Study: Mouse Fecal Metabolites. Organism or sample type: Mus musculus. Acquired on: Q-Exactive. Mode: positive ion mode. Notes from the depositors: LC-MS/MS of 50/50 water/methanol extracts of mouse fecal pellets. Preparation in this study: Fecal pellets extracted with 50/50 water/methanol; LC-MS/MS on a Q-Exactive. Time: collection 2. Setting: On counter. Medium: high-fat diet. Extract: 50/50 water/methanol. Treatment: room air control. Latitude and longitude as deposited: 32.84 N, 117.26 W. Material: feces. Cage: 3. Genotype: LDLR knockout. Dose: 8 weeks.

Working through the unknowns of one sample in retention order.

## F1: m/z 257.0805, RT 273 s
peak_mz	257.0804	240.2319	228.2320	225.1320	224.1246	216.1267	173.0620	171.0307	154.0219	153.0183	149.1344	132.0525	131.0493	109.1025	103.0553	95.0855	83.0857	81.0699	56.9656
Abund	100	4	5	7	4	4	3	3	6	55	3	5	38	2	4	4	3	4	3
assignment	C15H13O4+ (precursor)	-	-	-	-	-	-	-	-	C7H5O4+ (C8H8 lost)	-	-	C9H7O+ (C6H6O3 lost)	-	C8H7+ (C7H6O4 lost)	-	-	-	-
-> [M+H]+ of C15H12O4; a weak lead is Pinocembrin, O=C1CC(c2ccccc2)Oc2cc(O)cc(O)c21 or something close to it. A better scan would help confirm this. (p = 0.55).
Structure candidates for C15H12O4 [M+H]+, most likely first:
Pinocembrin, O=C1CC(c2ccccc2)Oc2cc(O)cc(O)c21: 0.29
Pinocembrin chalcone, O=C(C=Cc1ccccc1)c1c(O)cc(O)cc1O: 0.11
other: 0.60

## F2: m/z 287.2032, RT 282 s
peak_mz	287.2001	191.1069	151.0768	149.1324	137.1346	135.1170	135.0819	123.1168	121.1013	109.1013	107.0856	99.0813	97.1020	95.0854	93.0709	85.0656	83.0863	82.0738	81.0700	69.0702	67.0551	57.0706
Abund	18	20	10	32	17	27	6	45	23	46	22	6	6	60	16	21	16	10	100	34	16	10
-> Fragments with one fitting formula: 123.1168 C9H15+, 109.1013 C8H13+, 99.0813 C6H11O+, 97.1020 C7H13+, 95.0854 C7H11+, 93.0709 C7H9+, 85.0656 C5H9O+, 83.0863 C6H11+, 81.0700 C6H9+, 69.0702 C5H9+, 67.0551 C5H7+, 57.0706 C4H9+. Candidate ion formulas, none certain: C16H31O2S+ 0.24. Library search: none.

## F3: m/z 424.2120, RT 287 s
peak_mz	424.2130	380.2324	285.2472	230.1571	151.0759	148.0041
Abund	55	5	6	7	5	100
assignment	C20H35NNaO5S+ (precursor)	-	-	C12H24NOS+ (C8H11NaO4 lost)	C9H11O2+	-
-> Ion C20H35NNaO5S+, likely [M+Na]+ of C20H35NO5S; structure open. (p = 0.88)

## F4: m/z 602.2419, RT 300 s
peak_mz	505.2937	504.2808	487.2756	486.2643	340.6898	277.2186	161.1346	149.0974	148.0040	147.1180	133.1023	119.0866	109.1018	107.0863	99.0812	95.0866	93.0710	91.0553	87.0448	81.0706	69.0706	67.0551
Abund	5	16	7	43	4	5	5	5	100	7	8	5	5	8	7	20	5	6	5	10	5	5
assignment	-	-	-	-	-	C15H33O2S+	-	-	-	C11H15+	C10H13+	C9H11+	C8H13+	C8H11+	C6H11O+	C7H11+	C7H9+	C7H7+	C4H7O2+	C6H9+	C5H9+	C5H7+
-> Likely Taurochenodeoxycholic acid 3-sulfate, CC(CCC(=O)NCCS(=O)(=O)O)C1CCC2C3C(O)CC4CC(OS(=O)(=O)O)CCC4(C)C3CCC12C or a close isomer (C26H45NO9S2, [M+Na]+). Class: Steroids and steroid derivatives. Another ion of the same compound would help confirm this. (p = 0.83)

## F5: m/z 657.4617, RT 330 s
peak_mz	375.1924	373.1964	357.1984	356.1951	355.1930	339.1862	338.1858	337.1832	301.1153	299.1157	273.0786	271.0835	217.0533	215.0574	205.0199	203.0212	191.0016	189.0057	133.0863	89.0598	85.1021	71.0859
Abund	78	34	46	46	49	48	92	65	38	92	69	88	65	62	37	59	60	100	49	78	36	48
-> Fragments with one fitting formula: 133.0863 C6H13O3+, 89.0598 C4H9O2+, 85.1021 C6H13+, 71.0859 C5H11+. Candidate ion formulas, none certain: C35H66N2O7P+ 0.09. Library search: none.

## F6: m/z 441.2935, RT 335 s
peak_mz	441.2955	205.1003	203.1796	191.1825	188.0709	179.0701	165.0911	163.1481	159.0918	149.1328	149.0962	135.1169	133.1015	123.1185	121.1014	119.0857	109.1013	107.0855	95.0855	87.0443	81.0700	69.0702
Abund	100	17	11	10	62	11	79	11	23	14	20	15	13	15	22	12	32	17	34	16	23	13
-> Fragments with one fitting formula: 163.1481 C12H19+, 159.0918 C10H11N2+, 149.1328 C11H17+, 135.1169 C10H15+, 133.1015 C10H13+, 121.1014 C9H13+, 119.0857 C9H11+, 109.1013 C8H13+, 107.0855 C8H11+, 95.0855 C7H11+, 87.0443 C4H7O2+, 81.0700 C6H9+, 69.0702 C5H9+. No formula scored well. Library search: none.

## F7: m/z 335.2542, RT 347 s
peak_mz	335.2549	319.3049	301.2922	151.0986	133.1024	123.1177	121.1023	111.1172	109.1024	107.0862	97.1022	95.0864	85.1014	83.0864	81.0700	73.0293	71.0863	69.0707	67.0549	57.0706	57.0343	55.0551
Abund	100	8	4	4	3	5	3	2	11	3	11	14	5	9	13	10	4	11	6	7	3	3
assignment	C19H36NaO3+ (precursor)	-	-	-	-	C9H15+	C9H13+	C8H15+	-	C8H11+	C7H13+	C7H11+	C6H13+	C6H11+	C6H9+	C3H5O2+	C5H11+	C5H9+	C5H7+	C4H9+	C3H5O+	C4H7+
-> Best ion formula, uncertain: C19H36NaO3+. (p = 0.64)

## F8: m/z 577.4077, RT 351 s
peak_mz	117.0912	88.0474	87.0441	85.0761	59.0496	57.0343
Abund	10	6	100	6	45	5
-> Fragments with one fitting formula: 87.0441 C4H7O2+, 85.0761 C4H9N2+, 59.0496 C3H7O+. Candidate ion formulas, none certain: C29H57N2O9+ 0.13. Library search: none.

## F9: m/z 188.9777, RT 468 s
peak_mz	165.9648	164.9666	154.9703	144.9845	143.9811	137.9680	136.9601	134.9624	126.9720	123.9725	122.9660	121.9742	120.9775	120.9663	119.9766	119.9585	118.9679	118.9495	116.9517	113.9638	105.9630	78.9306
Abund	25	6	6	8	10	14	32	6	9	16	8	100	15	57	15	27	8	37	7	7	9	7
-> Likely inorganic or metal-containing ion. (p = 0.80)

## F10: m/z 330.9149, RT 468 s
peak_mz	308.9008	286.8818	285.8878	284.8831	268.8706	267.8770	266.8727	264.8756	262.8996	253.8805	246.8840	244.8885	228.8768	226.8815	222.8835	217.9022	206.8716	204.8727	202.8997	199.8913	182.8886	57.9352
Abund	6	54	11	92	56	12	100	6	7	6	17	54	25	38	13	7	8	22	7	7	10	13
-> Likely inorganic or metal-containing ion. (p = 0.80)
